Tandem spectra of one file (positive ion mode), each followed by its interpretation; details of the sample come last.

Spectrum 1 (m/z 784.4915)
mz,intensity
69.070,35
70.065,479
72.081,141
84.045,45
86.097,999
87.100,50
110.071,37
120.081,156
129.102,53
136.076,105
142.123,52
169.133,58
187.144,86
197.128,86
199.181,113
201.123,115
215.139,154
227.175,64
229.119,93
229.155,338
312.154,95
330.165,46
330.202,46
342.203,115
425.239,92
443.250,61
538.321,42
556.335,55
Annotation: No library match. No formula scored well. Small ions: 142.123 C8H16NO+, 86.097 C5H12N+, 72.081 C4H10N+, 70.065 C4H8N+. Observed at 3.2 min.

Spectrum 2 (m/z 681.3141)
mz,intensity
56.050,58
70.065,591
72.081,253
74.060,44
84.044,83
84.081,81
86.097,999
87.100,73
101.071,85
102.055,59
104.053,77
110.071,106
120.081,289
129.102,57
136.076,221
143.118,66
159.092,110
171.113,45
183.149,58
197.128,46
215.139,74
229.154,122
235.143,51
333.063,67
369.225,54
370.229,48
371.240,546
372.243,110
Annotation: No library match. No formula scored well. Small ions: 159.092 C10H11N2+, 110.071 C5H8N3+, 102.055 C4H8NO2+, 101.071 C4H9N2O+, 86.097 C5H12N+, 84.081 C5H10N+, 84.044 C4H6NO+, 72.081 C4H10N+, 70.065 C4H8N+, 56.050 C3H6N+. Observed at 3.1 min.

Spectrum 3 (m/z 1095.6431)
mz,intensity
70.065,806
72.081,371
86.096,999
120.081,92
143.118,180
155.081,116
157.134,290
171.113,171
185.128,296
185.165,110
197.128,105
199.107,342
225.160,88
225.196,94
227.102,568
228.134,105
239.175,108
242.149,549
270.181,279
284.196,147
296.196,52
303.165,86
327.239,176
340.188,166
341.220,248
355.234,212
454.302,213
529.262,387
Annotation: Tentative composition C50H87N12O15+. Confidence 0.74. Observed at 3.2 min.
Peak formulas, by exact mass: 341.220 C17H25N8+; 327.239 C16H31N4O3+; 303.165 C12H23N4O5+; 284.196 C14H26N3O3+; 270.181 C13H24N3O3+; 242.149 C11H20N3O3+; 239.175 C13H23N2O2+; 228.134 C10H18N3O3+; 227.102 C10H15N2O4+; 225.196 C13H25N2O+; 225.160 C12H21N2O2+; 199.107 C9H15N2O3+; 197.128 C10H17N2O2+; 185.165 C10H21N2O+; 185.128 C9H17N2O2+; 171.113 C8H15N2O2+; 157.134 C8H17N2O+; 155.081 C7H11N2O2+; 143.118 C7H15N2O+; 86.096 C5H12N+; 72.081 C4H10N+; 70.065 C4H8N+

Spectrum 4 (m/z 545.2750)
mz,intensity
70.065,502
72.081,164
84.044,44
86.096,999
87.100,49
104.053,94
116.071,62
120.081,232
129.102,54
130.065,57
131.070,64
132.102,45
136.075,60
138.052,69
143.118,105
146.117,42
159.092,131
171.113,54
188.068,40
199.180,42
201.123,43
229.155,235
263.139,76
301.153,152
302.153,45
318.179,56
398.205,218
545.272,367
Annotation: Tentative composition C29H38N4NaO5+. This ion alone may not settle the call. Confidence 0.73. Observed at 3.1 min.
Peak formulas, by exact mass: 545.272 precursor; 318.179 C15H25N3NaO3+; 301.153 C15H22N2NaO3+; 263.139 C14H19N2O3+; 229.155 C11H21N2O3+; 201.123 C9H17N2O3+; 199.180 C11H23N2O+; 188.068 C9H11NNaO2+; 171.113 C8H15N2O2+; 159.092 C10H11N2+; 146.117 C7H16NO2+; 143.118 C7H15N2O+; 138.052 C5H9NNaO2+; 132.102 C6H14NO2+; 131.070 C6H11O3+; 130.065 C9H8N+; 116.071 C5H10NO2+; 86.096 C5H12N+; 84.044 C4H6NO+; 72.081 C4H10N+; 70.065 C4H8N+

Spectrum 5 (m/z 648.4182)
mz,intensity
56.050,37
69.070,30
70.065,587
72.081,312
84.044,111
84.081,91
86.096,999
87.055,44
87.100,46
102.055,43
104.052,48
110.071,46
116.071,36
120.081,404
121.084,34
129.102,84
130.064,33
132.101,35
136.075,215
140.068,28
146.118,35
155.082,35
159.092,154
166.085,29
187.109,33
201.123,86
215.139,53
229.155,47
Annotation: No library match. No formula scored well. Small ions: 159.092 C10H11N2+, 86.096 C5H12N+, 84.081 C5H10N+, 84.044 C4H6NO+, 72.081 C4H10N+, 70.065 C4H8N+. Observed at 3.3 min.

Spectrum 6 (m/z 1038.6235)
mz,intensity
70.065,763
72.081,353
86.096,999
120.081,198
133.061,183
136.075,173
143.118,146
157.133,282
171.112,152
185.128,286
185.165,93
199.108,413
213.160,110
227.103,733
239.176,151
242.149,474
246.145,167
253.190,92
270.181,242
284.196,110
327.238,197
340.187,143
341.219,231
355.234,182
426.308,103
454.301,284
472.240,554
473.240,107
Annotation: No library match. No formula scored well. Small ions: 86.096 C5H12N+, 72.081 C4H10N+, 70.065 C4H8N+. Observed at 3.2 min.

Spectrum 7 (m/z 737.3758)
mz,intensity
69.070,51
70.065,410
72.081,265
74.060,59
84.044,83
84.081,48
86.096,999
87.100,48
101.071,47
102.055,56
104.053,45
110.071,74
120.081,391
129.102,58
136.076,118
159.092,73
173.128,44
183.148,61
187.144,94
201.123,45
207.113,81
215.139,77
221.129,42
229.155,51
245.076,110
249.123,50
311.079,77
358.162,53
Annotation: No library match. No formula scored well. Small ions: 159.092 C10H11N2+, 102.055 C4H8NO2+, 86.096 C5H12N+, 84.044 C4H6NO+, 74.060 C3H8NO+, 72.081 C4H10N+, 70.065 C4H8N+, 69.070 C5H9+. Observed at 3.1 min.

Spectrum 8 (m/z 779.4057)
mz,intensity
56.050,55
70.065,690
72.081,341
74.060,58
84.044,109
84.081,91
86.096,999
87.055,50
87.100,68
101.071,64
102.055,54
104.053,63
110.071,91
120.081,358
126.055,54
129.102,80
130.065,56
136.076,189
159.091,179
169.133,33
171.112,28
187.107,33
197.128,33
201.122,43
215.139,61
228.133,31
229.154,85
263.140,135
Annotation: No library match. No formula scored well. Small ions: 159.091 C10H11N2+, 130.065 C9H8N+, 110.071 C5H8N3+, 102.055 C4H8NO2+, 101.071 C4H9N2O+, 86.096 C5H12N+, 84.081 C5H10N+, 84.044 C4H6NO+, 74.060 C3H8NO+, 72.081 C4H10N+, 70.065 C4H8N+, 56.050 C3H6N+. Observed at 3.1 min.

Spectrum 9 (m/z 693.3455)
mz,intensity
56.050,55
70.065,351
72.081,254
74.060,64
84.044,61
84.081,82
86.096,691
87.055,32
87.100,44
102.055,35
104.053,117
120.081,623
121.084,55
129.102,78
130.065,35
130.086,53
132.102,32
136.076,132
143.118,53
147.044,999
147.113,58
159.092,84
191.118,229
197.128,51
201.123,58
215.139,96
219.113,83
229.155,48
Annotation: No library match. No formula scored well. Small ions: 159.092 C10H11N2+, 147.113 C6H15N2O2+, 143.118 C7H15N2O+, 130.086 C6H12NO2+, 86.096 C5H12N+, 84.081 C5H10N+, 84.044 C4H6NO+, 74.060 C3H8NO+, 72.081 C4H10N+, 70.065 C4H8N+, 56.050 C3H6N+. Observed at 3.1 min.

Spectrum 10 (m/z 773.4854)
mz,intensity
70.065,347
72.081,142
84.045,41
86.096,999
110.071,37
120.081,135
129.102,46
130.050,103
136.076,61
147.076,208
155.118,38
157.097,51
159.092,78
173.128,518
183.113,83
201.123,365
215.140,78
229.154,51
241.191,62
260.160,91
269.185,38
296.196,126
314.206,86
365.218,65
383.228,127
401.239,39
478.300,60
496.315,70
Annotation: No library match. No formula scored well. Small ions: 159.092 C10H11N2+, 157.097 C7H13N2O2+, 147.076 C5H11N2O3+, 130.050 C5H8NO3+, 86.096 C5H12N+, 72.081 C4H10N+, 70.065 C4H8N+. Observed at 3.3 min.

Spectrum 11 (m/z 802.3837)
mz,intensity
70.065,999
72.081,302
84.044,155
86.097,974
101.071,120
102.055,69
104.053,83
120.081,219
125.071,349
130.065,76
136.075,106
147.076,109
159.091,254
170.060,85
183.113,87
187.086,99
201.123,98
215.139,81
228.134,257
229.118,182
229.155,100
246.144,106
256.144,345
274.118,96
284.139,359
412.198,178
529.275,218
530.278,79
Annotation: Likely formula C40H51N9O9 ([M+H]+, ion C40H52N9O9+). Confidence 0.89. Observed at 3.2 min.
Peak formulas, by exact mass: 284.139 C16H18N3O2+; 274.118 C14H16N3O3+; 256.144 C15H18N3O+; 246.144 C10H20N3O4+; 229.155 C11H21N2O3+; 229.118 C10H17N2O4+; 228.134 C10H18N3O3+; 215.139 C10H19N2O3+; 201.123 C9H17N2O3+; 187.086 C11H11N2O+; 183.113 C9H15N2O2+; 170.060 C11H8NO+; 159.091 C10H11N2+; 147.076 C5H11N2O3+; 130.065 C9H8N+; 125.071 C6H9N2O+; 102.055 C4H8NO2+; 101.071 C4H9N2O+; 86.097 C5H12N+; 84.044 C4H6NO+; 72.081 C4H10N+; 70.065 C4H8N+
Chance of each structure for C40H51N9O9 [M+H]+: CC(C)C(NC(=O)C(CCC(N)=O)NC(=O)C(Cc1c[nH]c2ccccc12)NC(=O)C1CCCN1C(=O)C(Cc1c[nH]c2ccccc12)NC(=O)C(N)CO)C(=O)O (in silico): 0.12; something else: 0.88

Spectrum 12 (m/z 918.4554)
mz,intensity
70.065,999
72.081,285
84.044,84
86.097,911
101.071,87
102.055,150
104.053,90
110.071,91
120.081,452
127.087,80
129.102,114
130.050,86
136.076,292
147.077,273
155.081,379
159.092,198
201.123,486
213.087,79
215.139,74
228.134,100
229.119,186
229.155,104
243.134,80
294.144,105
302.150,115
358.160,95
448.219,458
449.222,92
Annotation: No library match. No formula scored well. Small ions: 159.092 C10H11N2+, 155.081 C7H11N2O2+, 147.077 C5H11N2O3+, 130.050 C5H8NO3+, 127.087 C6H11N2O+, 110.071 C5H8N3+, 102.055 C4H8NO2+, 101.071 C4H9N2O+, 86.097 C5H12N+, 84.044 C4H6NO+, 72.081 C4H10N+, 70.065 C4H8N+. Observed at 3.0 min.

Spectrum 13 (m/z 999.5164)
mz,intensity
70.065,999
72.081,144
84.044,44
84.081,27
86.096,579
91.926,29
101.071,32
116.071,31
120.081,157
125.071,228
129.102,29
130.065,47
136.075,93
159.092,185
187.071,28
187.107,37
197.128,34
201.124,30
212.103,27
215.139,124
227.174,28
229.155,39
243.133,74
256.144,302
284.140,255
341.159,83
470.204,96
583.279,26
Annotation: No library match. No formula scored well. Small ions: 159.092 C10H11N2+, 86.096 C5H12N+, 72.081 C4H10N+, 70.065 C4H8N+. Observed at 3.2 min.

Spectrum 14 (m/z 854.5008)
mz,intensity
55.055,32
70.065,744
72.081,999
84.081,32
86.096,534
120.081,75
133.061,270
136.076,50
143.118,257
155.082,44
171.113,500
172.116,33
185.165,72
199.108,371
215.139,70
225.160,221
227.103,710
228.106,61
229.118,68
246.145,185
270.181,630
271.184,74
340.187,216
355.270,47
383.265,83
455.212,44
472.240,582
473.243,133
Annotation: Likely formula C39H67N9O12 ([M+H]+, ion C39H68N9O12+). Confidence 0.76. Observed at 2.9 min.
Peak formulas, by exact mass: 355.270 C18H35N4O3+; 270.181 C13H24N3O3+; 246.145 C10H20N3O4+; 229.118 C10H17N2O4+; 225.160 C12H21N2O2+; 215.139 C10H19N2O3+; 199.108 C9H15N2O3+; 185.165 C10H21N2O+; 171.113 C8H15N2O2+; 155.082 C7H11N2O2+; 143.118 C7H15N2O+; 133.061 C4H9N2O3+; 86.096 C5H12N+; 72.081 C4H10N+; 70.065 C4H8N+

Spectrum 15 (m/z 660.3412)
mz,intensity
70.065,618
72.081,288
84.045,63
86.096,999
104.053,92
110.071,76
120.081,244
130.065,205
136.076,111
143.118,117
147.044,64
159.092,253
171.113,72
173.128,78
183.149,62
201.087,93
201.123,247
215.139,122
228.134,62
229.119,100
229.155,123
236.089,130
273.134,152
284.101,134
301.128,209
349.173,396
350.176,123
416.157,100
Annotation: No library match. No formula scored well. Small ions: 159.092 C10H11N2+, 130.065 C9H8N+, 86.096 C5H12N+, 84.045 C4H6NO+, 72.081 C4H10N+, 70.065 C4H8N+. Observed at 3.1 min.

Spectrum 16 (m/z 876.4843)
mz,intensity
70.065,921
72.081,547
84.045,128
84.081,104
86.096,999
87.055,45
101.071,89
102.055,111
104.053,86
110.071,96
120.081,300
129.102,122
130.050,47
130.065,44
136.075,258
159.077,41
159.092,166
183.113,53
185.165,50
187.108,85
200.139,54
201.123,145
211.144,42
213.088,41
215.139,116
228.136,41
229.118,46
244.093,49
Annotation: Tentative composition C39H67N9NaO12+. This ion alone may not settle the call. Confidence 0.73. Observed at 2.9 min.
Peak formulas, by exact mass: 228.136 C13H19NNaO+; 215.139 C10H19N2O3+; 211.144 C11H19N2O2+; 201.123 C9H17N2O3+; 200.139 C9H18N3O2+; 185.165 C10H21N2O+; 183.113 C9H15N2O2+; 159.092 C10H11N2+; 159.077 C9H12NaO+; 130.065 C9H8N+; 130.050 C5H8NO3+; 110.071 C5H8N3+; 102.055 C4H8NO2+; 101.071 C4H9N2O+; 87.055 C3H7N2O+; 86.096 C5H12N+; 84.081 C5H10N+; 84.045 C4H6NO+; 72.081 C4H10N+; 70.065 C4H8N+

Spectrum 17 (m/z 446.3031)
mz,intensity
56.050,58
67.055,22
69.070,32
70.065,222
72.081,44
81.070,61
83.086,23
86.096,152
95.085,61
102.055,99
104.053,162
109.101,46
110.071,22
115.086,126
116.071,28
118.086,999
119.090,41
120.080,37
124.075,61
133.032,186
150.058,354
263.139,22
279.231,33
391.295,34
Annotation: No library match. Tentative formulas, best first: C22H44N3O4S+ 0.18. Small ions: 118.086 C5H12NO2+, 115.086 C5H11N2O+, 102.055 C4H8NO2+, 95.085 C7H11+, 86.096 C5H12N+, 81.070 C6H9+, 70.065 C4H8N+, 56.050 C3H6N+. Observed at 3.3 min.

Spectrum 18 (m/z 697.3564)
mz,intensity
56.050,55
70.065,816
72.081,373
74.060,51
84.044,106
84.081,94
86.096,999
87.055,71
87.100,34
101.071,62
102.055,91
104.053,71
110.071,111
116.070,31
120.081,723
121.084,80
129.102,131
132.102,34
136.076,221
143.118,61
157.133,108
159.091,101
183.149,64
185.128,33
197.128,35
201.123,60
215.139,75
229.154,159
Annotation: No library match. No formula scored well. Small ions: 159.091 C10H11N2+, 110.071 C5H8N3+, 102.055 C4H8NO2+, 101.071 C4H9N2O+, 87.055 C3H7N2O+, 86.096 C5H12N+, 84.081 C5H10N+, 84.044 C4H6NO+, 74.060 C3H8NO+, 72.081 C4H10N+, 70.065 C4H8N+, 56.050 C3H6N+. Observed at 3.1 min.

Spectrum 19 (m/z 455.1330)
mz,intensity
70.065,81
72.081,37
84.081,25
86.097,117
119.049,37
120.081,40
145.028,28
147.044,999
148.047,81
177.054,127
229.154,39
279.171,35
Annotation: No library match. Tentative formulas, best first: C16H27N2O11S+ 0.60. Top candidate: [M+H]+ of C16H26N2O11S. If C16H27N2O11S+: peaks explained: 177.054 C10H9O3+, 147.044 C9H7O2+, 86.097 C5H12N+, 70.065 C4H8N+. Observed at 3.3 min.

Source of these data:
Species: Mus musculus
Acquired on: Q Exactive
Method: C18 UHPLC, Q Exactive, positive mode
Material: feces
Strain: C57BL/6N
Dataset: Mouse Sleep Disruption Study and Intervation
